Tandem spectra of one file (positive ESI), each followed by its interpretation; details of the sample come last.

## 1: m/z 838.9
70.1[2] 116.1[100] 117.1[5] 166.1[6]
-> Reads as multiply charged ion. Another ion of the same compound would help confirm this. Retention 9.0 min. Energy setting: 20.

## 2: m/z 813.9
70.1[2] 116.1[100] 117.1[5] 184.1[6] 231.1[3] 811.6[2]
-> Reads as multiply charged ion. Another ion of the same compound would help confirm this. Retention 9.1 min. Energy setting: 20.

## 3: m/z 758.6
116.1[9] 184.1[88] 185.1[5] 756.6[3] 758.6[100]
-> The ion is C42H81NO8P+. This scan alone may not settle the call. Retention 9.2 min. Energy setting: 20.

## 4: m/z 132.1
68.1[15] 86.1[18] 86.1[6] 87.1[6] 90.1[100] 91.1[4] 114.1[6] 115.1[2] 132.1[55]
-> Ion formula probably C9H10N+. The call may need more than this one scan. Retention 9.6 min. Energy setting: 20.

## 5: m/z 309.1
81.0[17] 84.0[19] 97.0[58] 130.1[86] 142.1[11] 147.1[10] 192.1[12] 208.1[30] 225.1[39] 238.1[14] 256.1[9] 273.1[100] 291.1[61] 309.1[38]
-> Ion formula probably C16H21O6+. The call may need more than this one scan. Retention 11.0 min. Energy setting: 20.

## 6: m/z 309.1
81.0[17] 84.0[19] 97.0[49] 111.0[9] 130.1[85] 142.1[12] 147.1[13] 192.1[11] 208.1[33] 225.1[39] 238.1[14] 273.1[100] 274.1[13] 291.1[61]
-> Ion formula probably C11H21N2O8+. This scan alone may not settle the call. Retention 11.1 min. Energy setting: 20.

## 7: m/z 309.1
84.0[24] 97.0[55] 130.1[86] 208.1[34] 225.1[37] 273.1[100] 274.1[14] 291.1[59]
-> Ion formula probably C11H21N2O8+. This scan alone may not settle the call. Retention 11.3 min. Energy setting: 20.

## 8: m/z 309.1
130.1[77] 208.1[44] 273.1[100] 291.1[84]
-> Ion formula probably C16H21O6+. The call may need more than this one scan. Retention 11.7 min. Energy setting: 20.
Possible structures for C16H20O6 [M+H]+ (probability): COC1=C(OC)C(=O)C(CC=C(C)CCC(=O)O)=C(C)C1=O, p=5%; COC1=C(OC)C(=O)C(CCC2(C)CCC(=O)O2)=C(C)C1=O, p=4%; COCC12C(=O)C(OC)=CC(=O)C1CC=C(C)C2CC(=O)O, p=3%; other, p=88%

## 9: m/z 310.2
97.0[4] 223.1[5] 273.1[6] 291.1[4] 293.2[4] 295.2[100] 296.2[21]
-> Ion formula probably C17H28NO4+. The call may need more than this one scan. Retention 12.8 min. Energy setting: 20.

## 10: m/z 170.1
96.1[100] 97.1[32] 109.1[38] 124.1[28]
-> Ion formula probably C7H12N3O2+. This scan alone may not settle the call. Retention 13.5 min. Energy setting: 20.

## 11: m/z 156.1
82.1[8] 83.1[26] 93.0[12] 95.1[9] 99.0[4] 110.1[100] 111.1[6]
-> Ion formula probably C6H10N3O2+. This scan alone may not settle the call. Retention 14.1 min. Energy setting: 20.

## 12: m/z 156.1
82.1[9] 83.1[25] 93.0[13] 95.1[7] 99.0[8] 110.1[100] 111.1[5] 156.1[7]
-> Ion formula probably C6H10N3O2+. This scan alone may not settle the call. Retention 14.4 min. Energy setting: 20.

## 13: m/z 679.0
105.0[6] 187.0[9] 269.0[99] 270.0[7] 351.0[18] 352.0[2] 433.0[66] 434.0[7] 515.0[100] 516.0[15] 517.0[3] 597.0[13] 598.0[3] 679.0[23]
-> Probably not a sample metabolite as such: salt cluster ion, C16H24O16Na9+. This scan alone may not settle the call. Retention 17.2 min. Energy setting: 20.

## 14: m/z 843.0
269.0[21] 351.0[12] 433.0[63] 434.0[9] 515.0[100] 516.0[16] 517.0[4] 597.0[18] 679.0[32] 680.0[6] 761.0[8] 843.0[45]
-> Probably not a sample metabolite as such: salt cluster ion, C20H30O20Na11+. This scan alone may not settle the call. Retention 17.2 min. Energy setting: 20.

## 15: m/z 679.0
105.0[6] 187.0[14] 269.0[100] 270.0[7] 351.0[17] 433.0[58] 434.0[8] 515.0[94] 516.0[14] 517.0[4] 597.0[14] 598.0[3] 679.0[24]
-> Probably not a sample metabolite as such: salt cluster ion, C16H24O16Na9+. This scan alone may not settle the call. Retention 17.3 min. Energy setting: 20.

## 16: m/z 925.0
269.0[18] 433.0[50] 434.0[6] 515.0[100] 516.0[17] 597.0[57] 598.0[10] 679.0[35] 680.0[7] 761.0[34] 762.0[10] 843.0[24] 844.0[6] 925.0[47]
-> Probably not a sample metabolite as such: salt cluster ion, C22H33O22Na12+. This scan alone may not settle the call. Retention 17.3 min. Energy setting: 20.

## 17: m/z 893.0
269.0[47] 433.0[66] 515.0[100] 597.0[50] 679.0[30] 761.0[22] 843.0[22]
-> Probably not a sample metabolite as such: salt cluster ion, C20H32O23Na11+. This scan alone may not settle the call. The spectrum may be mixed. Retention 17.4 min. Energy setting: 20.

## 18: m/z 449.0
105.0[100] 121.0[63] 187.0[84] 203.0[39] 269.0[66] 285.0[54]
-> Reads as inorganic or metal-containing ion. This scan alone may not settle the call. Retention 17.8 min. Energy setting: 20.

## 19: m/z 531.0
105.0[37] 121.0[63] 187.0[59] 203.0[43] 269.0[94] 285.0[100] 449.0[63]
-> Reads as inorganic or metal-containing ion. This scan alone may not settle the call. Retention 17.8 min. Energy setting: 20.

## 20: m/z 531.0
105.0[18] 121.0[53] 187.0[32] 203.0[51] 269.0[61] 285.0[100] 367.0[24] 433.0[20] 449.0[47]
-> Reads as inorganic or metal-containing ion. This scan alone may not settle the call. Retention 17.9 min. Energy setting: 20.

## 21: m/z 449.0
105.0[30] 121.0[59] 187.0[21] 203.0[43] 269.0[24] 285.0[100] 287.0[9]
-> Reads as inorganic or metal-containing ion. This scan alone may not settle the call. Retention 17.9 min. Energy setting: 20.

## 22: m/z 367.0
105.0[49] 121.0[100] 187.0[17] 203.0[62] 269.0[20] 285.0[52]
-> Reads as inorganic or metal-containing ion. This scan alone may not settle the call. Retention 17.9 min. Energy setting: 20.

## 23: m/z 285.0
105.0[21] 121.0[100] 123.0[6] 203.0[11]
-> Reads as inorganic or metal-containing ion. This scan alone may not settle the call. Retention 17.9 min. Energy setting: 20.

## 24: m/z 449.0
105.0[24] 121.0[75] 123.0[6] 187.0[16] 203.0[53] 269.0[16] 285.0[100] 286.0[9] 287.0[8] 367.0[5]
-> Reads as inorganic or metal-containing ion. This scan alone may not settle the call. Retention 17.9 min. Energy setting: 20.

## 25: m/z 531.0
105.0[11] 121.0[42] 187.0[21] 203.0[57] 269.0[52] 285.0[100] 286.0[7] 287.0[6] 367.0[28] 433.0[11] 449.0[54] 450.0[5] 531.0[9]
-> Reads as inorganic or metal-containing ion. This scan alone may not settle the call. Retention 17.9 min. Energy setting: 20.

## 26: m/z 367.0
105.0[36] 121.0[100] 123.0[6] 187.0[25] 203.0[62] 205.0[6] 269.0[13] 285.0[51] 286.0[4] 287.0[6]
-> Reads as inorganic or metal-containing ion. This scan alone may not settle the call. Retention 17.9 min. Energy setting: 20.

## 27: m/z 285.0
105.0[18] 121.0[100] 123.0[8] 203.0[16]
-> Reads as inorganic or metal-containing ion. This scan alone may not settle the call. Retention 18.0 min. Energy setting: 20.

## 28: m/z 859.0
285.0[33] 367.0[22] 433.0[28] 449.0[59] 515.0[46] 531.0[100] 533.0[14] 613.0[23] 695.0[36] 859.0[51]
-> Probably not a sample metabolite as such: salt cluster ion, C18H30O22PNa10+. This scan alone may not settle the call. Retention 18.0 min. Energy setting: 20.

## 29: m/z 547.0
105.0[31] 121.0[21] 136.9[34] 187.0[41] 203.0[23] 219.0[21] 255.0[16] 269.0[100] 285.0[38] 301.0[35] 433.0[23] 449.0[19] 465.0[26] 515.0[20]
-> Reads as inorganic or metal-containing ion. This scan alone may not settle the call. Retention 18.0 min. Energy setting: 20.

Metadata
Sample origin: Homo sapiens
Mass spectrometer: Bruker Impact II QqTOF
Material: serum
Clinical group: decompensated NAFLD-related cirrhosis
Method: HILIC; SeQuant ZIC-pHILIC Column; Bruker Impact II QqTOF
Sample: chromatography: HILIC; SeQuant ZIC-pHILIC Column
Study: Cirrhosis-related metabolomics study
